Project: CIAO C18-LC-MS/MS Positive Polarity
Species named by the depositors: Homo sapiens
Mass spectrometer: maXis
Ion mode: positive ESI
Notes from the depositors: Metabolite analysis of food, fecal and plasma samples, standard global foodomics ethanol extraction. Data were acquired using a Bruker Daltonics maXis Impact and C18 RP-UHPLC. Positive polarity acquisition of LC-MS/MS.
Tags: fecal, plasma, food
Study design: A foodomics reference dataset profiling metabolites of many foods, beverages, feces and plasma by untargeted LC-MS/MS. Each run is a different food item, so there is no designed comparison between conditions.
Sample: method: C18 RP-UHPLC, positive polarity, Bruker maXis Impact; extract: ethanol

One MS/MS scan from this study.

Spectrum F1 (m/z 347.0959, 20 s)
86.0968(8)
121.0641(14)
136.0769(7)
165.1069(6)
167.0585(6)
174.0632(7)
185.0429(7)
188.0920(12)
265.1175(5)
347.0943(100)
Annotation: Precursor loses C6H10O5 to 185.0429. Low-mass fragments fit 86.0968 C5H12N+. Possible markers: 86.0968 (leucine or isoleucine immonium).
